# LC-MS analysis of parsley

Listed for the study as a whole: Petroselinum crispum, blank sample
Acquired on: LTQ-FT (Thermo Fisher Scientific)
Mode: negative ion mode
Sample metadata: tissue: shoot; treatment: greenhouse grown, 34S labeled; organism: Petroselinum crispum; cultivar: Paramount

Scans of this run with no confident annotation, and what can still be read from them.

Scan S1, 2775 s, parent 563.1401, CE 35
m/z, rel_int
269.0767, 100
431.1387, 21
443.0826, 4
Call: Ion formula C26H27O14-; adduct and structure open. A better scan would help confirm this. Some main peaks are unassigned, so the spectrum may be mixed.

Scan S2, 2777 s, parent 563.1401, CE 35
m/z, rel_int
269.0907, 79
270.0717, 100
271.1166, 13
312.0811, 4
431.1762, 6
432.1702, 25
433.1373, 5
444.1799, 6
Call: Ion formula C26H27O14-; adduct and structure open. A better scan would help confirm this. Some main peaks are unassigned, so the spectrum may be mixed.

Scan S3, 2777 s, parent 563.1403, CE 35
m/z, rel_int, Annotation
269.0673, 100, C12H13O7-
311.1054, 3, 
431.2471, 19, 
443.2267, 4, 
Call: Ion formula probably C26H27O14-. Estimated probability 0.68.

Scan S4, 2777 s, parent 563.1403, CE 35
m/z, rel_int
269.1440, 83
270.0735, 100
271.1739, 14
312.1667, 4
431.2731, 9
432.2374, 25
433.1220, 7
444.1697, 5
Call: Ion formula C26H27O14-; adduct and structure open. A better scan would help confirm this. Some main peaks are unassigned, so the spectrum may be mixed.

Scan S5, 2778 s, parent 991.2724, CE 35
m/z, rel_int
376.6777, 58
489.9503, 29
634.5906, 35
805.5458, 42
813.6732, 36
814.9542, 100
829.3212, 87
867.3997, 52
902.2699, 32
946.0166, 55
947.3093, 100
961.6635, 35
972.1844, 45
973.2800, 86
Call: Likely formula C43H48O23 ([M+CH3COO]-, ion C45H51O25-). Some main peaks are unassigned, so the spectrum may be mixed.

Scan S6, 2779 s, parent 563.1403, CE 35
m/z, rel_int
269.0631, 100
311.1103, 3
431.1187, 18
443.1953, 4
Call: Ion formula probably C26H27O14-. A better scan would help confirm this.

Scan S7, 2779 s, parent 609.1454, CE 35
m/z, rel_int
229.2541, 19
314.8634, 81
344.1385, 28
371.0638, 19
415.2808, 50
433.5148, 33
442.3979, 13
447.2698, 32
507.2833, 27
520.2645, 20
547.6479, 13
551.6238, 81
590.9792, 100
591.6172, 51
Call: Ion formula probably C27H29O16-. Some main peaks are unassigned, so the spectrum may be mixed.

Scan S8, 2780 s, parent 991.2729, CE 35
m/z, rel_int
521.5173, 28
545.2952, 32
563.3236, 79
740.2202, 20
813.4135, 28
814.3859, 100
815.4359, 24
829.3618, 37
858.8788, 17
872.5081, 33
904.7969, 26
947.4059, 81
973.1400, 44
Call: Likely formula C43H48O23 ([M+CH3COO]-, ion C45H51O25-). Some main peaks are unassigned, so the spectrum may be mixed.

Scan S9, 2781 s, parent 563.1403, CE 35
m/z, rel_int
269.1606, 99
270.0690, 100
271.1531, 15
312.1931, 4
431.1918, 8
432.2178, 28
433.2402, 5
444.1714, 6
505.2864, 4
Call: Ion formula C26H27O14-; adduct and structure open. A better scan would help confirm this.

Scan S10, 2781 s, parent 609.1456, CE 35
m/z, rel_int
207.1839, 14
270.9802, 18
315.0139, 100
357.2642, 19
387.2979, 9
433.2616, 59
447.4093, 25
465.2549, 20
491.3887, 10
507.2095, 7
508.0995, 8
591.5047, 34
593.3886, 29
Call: Ion formula probably C27H29O16-. Some main peaks are unassigned, so the spectrum may be mixed.

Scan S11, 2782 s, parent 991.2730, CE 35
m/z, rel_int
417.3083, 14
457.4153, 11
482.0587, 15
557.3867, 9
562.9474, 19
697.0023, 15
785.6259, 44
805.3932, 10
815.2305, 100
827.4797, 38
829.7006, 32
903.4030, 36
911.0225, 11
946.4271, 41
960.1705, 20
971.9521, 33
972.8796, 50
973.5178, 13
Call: Ion formula probably C45H51O25-. A better scan would help confirm this. Some main peaks are unassigned, so the spectrum may be mixed.

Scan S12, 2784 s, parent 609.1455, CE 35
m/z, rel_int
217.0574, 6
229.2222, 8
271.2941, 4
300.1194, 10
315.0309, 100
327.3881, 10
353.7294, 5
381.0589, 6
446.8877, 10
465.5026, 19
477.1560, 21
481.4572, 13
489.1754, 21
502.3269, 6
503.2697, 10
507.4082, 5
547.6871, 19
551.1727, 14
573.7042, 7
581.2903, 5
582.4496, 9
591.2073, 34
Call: Ion formula C27H29O16-; adduct and structure open.

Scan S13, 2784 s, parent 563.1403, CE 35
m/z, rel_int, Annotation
269.0313, 100, C11H9O8-
270.0942, 14, 
311.2103, 3, 
431.1646, 17, 
432.1227, 3, 
443.1216, 3, 
Call: Likely formula C26H28O14 ([M-H]-, ion C26H27O14-). A better scan would help confirm this. Estimated probability 0.74.
Possible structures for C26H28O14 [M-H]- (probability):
0.23 Apiin, O=c1cc(-c2ccc(O)cc2)oc2cc(OC3OC(CO)C(O)C(O)C3OC3OCC(O)(CO)C3O)cc(O)c12
0.07 lucidin 3-O-beta-primveroside, O=C1c2ccccc2C(=O)c2c1cc(OC1OC(COC3OCC(O)C(O)C3O)C(O)C(O)C1O)c(CO)c2O
0.03 O=c1c(-c2ccc(O)cc2)coc2cc(OC3OC(COC4OCC(O)C(O)C4O)C(O)C(O)C3O)cc(O)c12
0.03 O=c1cc(OC2OC(CO)C(O)C(O)C2OC2OCC(O)(CO)C2O)cc2oc(-c3ccc(O)cc3)cc(O)c1-2
0.03 Ambocin, O=c1c(-c2ccc(O)cc2)coc2cc(OC3OC(COC4OCC(O)(CO)C4O)C(O)C(O)C3O)cc(O)c12
0.61 other

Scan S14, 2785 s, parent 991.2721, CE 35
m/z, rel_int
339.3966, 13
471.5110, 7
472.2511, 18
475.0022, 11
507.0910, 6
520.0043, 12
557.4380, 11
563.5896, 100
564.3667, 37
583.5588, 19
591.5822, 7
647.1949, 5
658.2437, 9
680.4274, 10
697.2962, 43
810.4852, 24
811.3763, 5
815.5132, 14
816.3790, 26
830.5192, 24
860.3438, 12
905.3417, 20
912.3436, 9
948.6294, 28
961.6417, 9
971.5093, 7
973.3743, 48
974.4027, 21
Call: Ion formula probably C45H51O25-. Some main peaks are unassigned, so the spectrum may be mixed.

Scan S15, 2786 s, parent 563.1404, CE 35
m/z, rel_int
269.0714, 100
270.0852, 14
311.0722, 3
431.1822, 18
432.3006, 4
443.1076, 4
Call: Ion formula C26H27O14-; adduct and structure open. A better scan would help confirm this. Some main peaks are unassigned, so the spectrum may be mixed.

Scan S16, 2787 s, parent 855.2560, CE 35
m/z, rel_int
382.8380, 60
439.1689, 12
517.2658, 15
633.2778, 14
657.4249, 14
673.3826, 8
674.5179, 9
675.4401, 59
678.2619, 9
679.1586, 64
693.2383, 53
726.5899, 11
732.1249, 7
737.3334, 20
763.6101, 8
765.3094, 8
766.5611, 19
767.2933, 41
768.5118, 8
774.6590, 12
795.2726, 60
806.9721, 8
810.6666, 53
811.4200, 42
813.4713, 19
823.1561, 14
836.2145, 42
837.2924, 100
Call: Ion formula probably C38H47O22-. Some main peaks are unassigned, so the spectrum may be mixed.

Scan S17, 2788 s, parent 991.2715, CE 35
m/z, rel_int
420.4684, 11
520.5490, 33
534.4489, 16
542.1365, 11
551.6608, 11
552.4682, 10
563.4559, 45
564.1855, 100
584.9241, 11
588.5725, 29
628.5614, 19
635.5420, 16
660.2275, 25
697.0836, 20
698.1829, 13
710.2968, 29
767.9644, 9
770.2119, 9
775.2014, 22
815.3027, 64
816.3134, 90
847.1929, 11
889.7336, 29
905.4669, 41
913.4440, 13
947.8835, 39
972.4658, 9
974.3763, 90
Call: Ion formula probably C45H51O25-. A better scan would help confirm this. Some main peaks are unassigned, so the spectrum may be mixed.

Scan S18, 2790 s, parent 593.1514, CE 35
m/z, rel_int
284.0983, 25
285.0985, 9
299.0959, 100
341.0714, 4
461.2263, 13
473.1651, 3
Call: Ion formula probably C27H29O15-. A better scan would help confirm this.

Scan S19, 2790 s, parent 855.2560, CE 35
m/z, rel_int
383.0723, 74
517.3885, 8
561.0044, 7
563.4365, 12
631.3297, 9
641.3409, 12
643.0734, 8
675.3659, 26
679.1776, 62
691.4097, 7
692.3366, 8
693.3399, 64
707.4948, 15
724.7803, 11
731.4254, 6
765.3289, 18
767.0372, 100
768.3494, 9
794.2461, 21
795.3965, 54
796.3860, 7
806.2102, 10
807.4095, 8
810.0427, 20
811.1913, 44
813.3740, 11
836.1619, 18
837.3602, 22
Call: Ion formula probably C38H47O22-. Some main peaks are unassigned, so the spectrum may be mixed.
